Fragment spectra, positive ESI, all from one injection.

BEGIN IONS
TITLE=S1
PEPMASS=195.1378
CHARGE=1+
167.0702 100
95.0495 90 C6H7O+
109.1014 85 C8H13+ (C4H6O2 lost)
149.1325 45 C11H17+ (CH2O2 lost)
167.1432 42 C11H19O+ (CO lost)
111.0804 36 C7H11O+ (C5H8O lost)
95.0859 34 C7H11+
107.0857 31 C8H11+ (C4H8O2 lost)
195.1370 31 precursor
139.0752 26 C8H11O2+ (C4H8 lost)
END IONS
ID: Ion C12H19O2+, likely [M+H]+ of C12H18O2; structure open. (p = 0.76). Retention time: 9.7 min.

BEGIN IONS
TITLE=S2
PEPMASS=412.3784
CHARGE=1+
412.3776 100 precursor
312.2897 78 C19H38NO2+
255.2316 61 C16H31O2+
395.1039 36
238.9894 26
80.9485 23
102.0919 20 C5H12NO+
90.9772 16
82.9455 14
377.0941 12
END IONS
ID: Ion formula probably C25H50NO3+. (p = 0.83). Retention time: 10.3 min.

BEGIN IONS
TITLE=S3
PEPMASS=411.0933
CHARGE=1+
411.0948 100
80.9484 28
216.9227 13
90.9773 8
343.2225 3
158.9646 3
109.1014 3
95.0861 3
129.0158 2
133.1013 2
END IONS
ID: Low-mass fragments fit 133.1013 C10H13+, 109.1014 C8H13+, 95.0861 C7H11+. No formula scored well. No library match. Retention time: 10.5 min.

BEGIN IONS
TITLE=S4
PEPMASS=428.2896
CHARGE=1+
392.3134 100 C22H43NNaO3+ (HCl lost)
428.2906 18 precursor
236.1620 11 C12H23NNaO2+
250.1774 7 C13H25NNaO2+
182.0961 2
313.3538 2
95.0858 2
80.9485 2
109.1017 2
81.0705 2
END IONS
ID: Ion formula probably C22H44ClNNaO3+. (p = 0.65). Retention time: 10.6 min.
Chance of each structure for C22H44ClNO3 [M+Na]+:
- CCCCCCCCC(O)C(Cl)CCCCCCCCCC(=O)NCCO (in silico) 0.08
- 2-(2-chloroethylamino)ethyl 12-hydroxyoctadecanoate, CCCCCCC(O)CCCCCCCCCCC(=O)OCCNCCCl 0.04
- none of these 0.88

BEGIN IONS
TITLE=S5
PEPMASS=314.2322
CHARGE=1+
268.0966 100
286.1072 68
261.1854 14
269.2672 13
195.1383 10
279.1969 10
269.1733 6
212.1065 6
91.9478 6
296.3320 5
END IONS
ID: Ion formula probably C17H32NO4+. Some main peaks are unassigned, so the spectrum may be mixed. Retention time: 9.8 min.

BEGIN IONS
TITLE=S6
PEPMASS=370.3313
227.1276 100
121.0650 82 C8H9O+
165.0910 62 C10H13O2+
89.0602 32
85.1017 21 C6H13+
335.2942 17 C22H39O2+ (H2O + NH3 lost)
133.0861 17
95.0859 14 C7H11+
81.0704 13 C6H9+
93.0704 12 C7H9+
END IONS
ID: Ion formula probably C22H44NO3+. (p = 0.69). Retention time: 10.7 min.

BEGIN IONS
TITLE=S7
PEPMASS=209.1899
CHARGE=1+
209.1899 100 precursor
111.0808 29 C7H11O+ (C7H14 lost)
97.0654 11 C6H9O+
82.9455 9
93.0704 8 C7H9+
80.9484 8
107.0858 6 C8H11+
81.0705 6 C6H9+
95.0861 5 C7H11+
83.0861 4 C6H11+
END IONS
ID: Ion C14H25O+, likely [M+H]+ of C14H24O; structure open. (p = 0.71). Retention time: 10.7 min.

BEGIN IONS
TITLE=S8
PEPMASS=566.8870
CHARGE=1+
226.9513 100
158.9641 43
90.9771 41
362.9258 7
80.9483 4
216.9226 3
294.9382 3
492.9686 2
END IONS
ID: Likely inorganic or metal-containing ion. (p = 0.80). Retention time: 13.1 min.

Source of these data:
Instrument: Q Exactive
Run type: blank
Title: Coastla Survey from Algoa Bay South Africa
